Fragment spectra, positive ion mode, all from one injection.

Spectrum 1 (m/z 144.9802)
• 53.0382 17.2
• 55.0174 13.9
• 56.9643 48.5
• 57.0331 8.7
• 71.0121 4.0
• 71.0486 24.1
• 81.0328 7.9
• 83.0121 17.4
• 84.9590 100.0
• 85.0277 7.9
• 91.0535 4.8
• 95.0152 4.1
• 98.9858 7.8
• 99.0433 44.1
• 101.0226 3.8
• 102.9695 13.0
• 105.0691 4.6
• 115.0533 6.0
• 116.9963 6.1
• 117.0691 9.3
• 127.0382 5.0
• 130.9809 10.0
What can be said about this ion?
Neutral losses: C2H2O to 102.9695, C2H4O2 to 84.9590. By mass alone: 83.0121 C4H3O2+. Formula: undetermined. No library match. RT 7.4 min.

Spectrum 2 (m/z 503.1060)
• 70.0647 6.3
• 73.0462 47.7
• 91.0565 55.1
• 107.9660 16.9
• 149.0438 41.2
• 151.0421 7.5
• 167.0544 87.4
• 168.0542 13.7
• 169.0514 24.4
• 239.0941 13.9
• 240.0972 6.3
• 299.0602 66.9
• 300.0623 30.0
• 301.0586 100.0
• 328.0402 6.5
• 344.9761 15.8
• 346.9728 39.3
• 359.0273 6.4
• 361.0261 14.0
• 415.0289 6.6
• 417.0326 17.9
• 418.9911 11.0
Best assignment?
Reads as siloxane background ion. RT 7.4 min.

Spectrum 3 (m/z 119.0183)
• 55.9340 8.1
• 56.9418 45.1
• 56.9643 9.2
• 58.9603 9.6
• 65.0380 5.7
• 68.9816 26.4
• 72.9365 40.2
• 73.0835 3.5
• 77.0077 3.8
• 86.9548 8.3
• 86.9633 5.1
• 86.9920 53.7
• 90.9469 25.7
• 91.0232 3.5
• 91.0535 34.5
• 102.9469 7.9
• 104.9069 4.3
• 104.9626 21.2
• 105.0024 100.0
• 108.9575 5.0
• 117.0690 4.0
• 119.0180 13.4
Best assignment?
Reads as inorganic or metal-containing ion. RT 7.5 min.

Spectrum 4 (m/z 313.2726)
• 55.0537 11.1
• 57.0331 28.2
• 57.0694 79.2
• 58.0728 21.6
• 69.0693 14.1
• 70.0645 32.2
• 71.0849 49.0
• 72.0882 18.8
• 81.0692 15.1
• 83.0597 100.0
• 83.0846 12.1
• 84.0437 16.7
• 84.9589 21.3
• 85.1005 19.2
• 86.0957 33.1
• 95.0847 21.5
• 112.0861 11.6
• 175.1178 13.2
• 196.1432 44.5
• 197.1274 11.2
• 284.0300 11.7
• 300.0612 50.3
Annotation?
By mass alone: 112.0861 C5H10N3+, 95.0847 C7H11+, 86.0957 C5H12N+, 85.1005 C6H13+, 84.0437 C4H6NO+, 83.0846 C6H11+, 83.0597 C4H7N2+, 81.0692 C6H9+, 71.0849 C5H11+, 70.0645 C4H8N+, 69.0693 C5H9+, 57.0694 C4H9+, 57.0331 C3H5O+, 55.0537 C4H7+. Formula: undetermined. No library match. RT 7.5 min.

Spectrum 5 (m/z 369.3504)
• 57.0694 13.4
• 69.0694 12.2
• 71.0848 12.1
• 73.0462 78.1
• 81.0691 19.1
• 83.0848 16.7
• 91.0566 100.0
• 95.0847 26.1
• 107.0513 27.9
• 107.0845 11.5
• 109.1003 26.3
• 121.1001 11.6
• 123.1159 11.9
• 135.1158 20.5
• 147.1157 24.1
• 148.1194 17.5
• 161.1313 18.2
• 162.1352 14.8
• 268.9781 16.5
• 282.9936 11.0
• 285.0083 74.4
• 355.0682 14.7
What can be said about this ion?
Composition C27H45+; not identified further. This scan alone may not settle the call. Much of the strong signal is not assigned to this ion. RT 7.5 min.

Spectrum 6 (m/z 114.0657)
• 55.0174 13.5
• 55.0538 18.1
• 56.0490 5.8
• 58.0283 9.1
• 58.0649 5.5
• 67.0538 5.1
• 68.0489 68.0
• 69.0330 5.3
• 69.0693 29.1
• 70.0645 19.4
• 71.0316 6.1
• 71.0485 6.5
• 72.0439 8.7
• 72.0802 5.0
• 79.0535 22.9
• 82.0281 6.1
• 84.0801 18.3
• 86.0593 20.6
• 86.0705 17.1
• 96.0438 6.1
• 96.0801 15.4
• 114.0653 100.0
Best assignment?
C4H8N3O+; most likely C4H7N3O as [M+H]+. No structure assigned. RT 7.5 min.

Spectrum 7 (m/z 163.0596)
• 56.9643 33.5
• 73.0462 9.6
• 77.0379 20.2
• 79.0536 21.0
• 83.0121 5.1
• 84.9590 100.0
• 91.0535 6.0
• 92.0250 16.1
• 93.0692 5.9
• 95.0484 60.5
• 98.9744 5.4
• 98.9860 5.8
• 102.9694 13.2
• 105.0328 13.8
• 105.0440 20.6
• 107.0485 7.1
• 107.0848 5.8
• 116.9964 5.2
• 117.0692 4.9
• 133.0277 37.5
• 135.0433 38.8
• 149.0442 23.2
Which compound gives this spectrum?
Best ion formula, uncertain: C6H11O5+. Much of the strong signal is not assigned to this ion. RT 7.4 min.

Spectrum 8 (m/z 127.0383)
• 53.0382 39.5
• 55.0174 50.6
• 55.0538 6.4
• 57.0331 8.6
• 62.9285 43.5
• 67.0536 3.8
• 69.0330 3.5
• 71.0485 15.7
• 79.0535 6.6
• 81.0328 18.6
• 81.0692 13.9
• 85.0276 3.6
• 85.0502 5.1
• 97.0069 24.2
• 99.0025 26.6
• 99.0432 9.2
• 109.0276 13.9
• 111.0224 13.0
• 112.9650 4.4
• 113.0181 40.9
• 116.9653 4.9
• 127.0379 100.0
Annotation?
Best ion formula, uncertain: C6H7O3+. RT 7.4 min.

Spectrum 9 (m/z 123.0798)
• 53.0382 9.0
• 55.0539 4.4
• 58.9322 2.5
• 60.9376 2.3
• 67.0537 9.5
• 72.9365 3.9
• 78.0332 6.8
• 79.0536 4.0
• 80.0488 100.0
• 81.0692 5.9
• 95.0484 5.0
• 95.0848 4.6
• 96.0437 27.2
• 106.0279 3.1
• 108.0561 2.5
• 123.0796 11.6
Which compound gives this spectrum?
Best ion formula, uncertain: C8H11O+. This ion alone may not settle the call. Much of the strong signal is not assigned to this ion. RT 7.4 min.

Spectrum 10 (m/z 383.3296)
• 57.0694 12.5 <C4H9+>
• 69.0692 6.4 <C5H9+>
• 71.0849 5.3 <C5H11+>
• 81.0691 32.3 <C6H9+>
• 83.0849 5.3 <C6H11+>
• 93.0690 4.2 <C7H9+>
• 95.0847 11.7 <C7H11+>
• 97.1004 5.3 <C7H13+>
• 107.0485 5.0 <C7H7O+>
• 107.0848 4.2 <C8H11+>
• 107.9658 4.3
• 109.1003 4.8 <C8H13+>
• 121.1005 4.0 <C9H13+>
• 135.1160 6.2 <C10H15+>
• 147.1158 3.8 <C11H15+>
• 157.1002 5.4 <C12H13+>
• 161.0951 5.7 <C11H13O+>
• 163.1472 4.1 <C12H19+>
• 175.1109 5.8 <C12H15O+>
• 247.2402 6.8 <C18H31+>
• 327.0776 7.4
• 383.3299 100.0 <C27H43O+ precursor>
What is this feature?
[M+H]+ of C27H42O; a weak lead is 3,5-cholestadien-7-one, CC(C)CCCC(C)C1CCC2C3C(=O)C=C4C=CCCC4(C)C3CCC12C or something close to it. Class: Steroids and steroid derivatives. RT 7.4 min.
Ranked candidates for C27H42O [M+H]+: 3,5-cholestadien-7-one, CC(C)CCCC(C)C1CCC2C3C(=O)C=C4C=CCCC4(C)C3CCC12C, p=0.41 | CC(C)CCCC(C)C1CCC2C3=CC=C4CC(=O)CCC4(C)C3CCC21C, p=0.20 | CC(C)CCCC(C)C1CCC2C3=CC(=O)C4CC=CCC4(C)C3CCC21C, p=0.06 | not listed, p=0.33

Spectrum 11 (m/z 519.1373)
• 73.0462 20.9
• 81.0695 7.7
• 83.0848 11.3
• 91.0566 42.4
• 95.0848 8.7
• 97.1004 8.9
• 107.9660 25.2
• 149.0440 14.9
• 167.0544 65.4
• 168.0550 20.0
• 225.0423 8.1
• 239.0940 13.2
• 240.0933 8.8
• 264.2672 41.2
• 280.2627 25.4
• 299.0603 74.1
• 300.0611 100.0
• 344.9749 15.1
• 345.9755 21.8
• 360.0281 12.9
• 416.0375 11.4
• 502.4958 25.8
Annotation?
Reads as siloxane background ion. This scan alone may not settle the call. RT 7.4 min.

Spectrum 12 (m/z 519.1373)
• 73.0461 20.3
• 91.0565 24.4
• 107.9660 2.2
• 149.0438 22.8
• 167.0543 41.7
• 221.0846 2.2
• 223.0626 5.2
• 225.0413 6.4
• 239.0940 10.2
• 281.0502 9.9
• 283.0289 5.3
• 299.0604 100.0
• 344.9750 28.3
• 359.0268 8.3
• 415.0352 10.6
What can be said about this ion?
Reads as siloxane background ion. RT 7.4 min.

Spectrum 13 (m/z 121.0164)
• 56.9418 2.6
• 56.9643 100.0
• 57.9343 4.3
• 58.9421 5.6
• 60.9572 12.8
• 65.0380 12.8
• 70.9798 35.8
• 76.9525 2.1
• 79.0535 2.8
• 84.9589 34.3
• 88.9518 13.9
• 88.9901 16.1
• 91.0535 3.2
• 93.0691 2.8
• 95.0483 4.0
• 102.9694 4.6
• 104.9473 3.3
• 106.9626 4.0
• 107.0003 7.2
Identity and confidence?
Probably not a sample metabolite as such: calcium adduct ion, CaC2H9O3+. RT 7.5 min.

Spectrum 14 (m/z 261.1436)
• 56.0491 4.3 <C3H6N+>
• 56.9644 2.1
• 84.0437 64.3 <C4H6NO+>
• 84.9590 8.0
• 85.0470 38.6
• 86.0593 3.5
• 86.0957 100.0 <C5H12N+>
• 87.0991 68.2
• 102.0547 2.7
• 130.0488 10.0 <C5H8NO3+>
• 131.0525 7.6
• 132.0805 2.6
• 132.1011 23.5 <C6H14NO2+>
• 133.1043 22.4
• 142.0485 4.9 <C6H8NO3+>
• 143.0517 4.2
• 170.0889 3.3
• 171.1196 2.5
• 188.0704 5.0
• 199.1146 16.6
• 229.1436 2.1
• 245.1197 11.8
Identity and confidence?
Likely gamma-Glutamylleucine, CC(C)CC(NC(=O)CCC(N)C(=O)O)C(=O)O or a close isomer (C11H20N2O5, [M+H]+). Class: Carboxylic acids and derivatives. RT 7.5 min.
Ranked candidates for C11H20N2O5 [M+H]+: gamma-Glutamylleucine, CC(C)CC(NC(=O)CCC(N)C(=O)O)C(=O)O, p=0.31 | Glu-Leu, CC(C)CC(NC(=O)C(N)CCC(=O)O)C(=O)O, p=0.04 | gamma-Glu-Ile, CCC(C)C(NC(=O)CCC(N)C(=O)O)C(=O)O, p=0.04 | not listed, p=0.61

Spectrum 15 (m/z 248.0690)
• 58.0647 35.2 <C3H8N+>
• 67.0536 12.3 <C5H7+>
• 69.0693 13.1 <C5H9+>
• 81.0691 37.7 <C6H9+>
• 84.0801 100.0 <C5H10N+>
• 84.9589 60.9
• 95.0846 12.9 <C7H11+>
• 96.0800 21.6 <C6H10N+>
• 98.9745 10.1 <H3O4S+>
• 102.9694 10.7
• 114.0905 64.2 <C6H12NO+>
• 121.0309 38.8 <C4H9O2S+ (*CCS(=O)(=O)CC)>
• 122.0341 34.9 <C5H4N3O+>
• 123.1159 37.5
• 128.0442 14.5 <C4H6N3O2+ (*n1c([N+](=O)[O-])cnc1C)>
• 129.0476 11.3 <C5H9N2S+>
• 185.1063 49.3
• 209.1637 18.6
• 213.1008 9.7
• 221.0317 11.7
• 227.1741 24.0
• 231.1115 42.4
What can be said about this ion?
[M+H]+ of C8H13N3O4S, probably tinidazole, CCS(=O)(=O)CCn1c([N+](=O)[O-])cnc1C. Class: Azoles. This scan alone may not settle the call. RT 7.4 min.
Ranked candidates for C8H13N3O4S [M+H]+: tinidazole, CCS(=O)(=O)CCn1c([N+](=O)[O-])cnc1C, p=0.83 | not listed, p=0.17

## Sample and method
Sample origin: Homo sapiens
Acquired on: Orbitrap Fusion Lumos
Preparation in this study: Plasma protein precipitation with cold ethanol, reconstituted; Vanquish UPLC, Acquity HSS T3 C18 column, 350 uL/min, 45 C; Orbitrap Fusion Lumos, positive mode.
This injection: group: suite 3 material B; method: C18 HSS T3, positive mode; extract: cold ethanol protein precipitation; material: plasma (NIST RM 8231 suite)
Dataset: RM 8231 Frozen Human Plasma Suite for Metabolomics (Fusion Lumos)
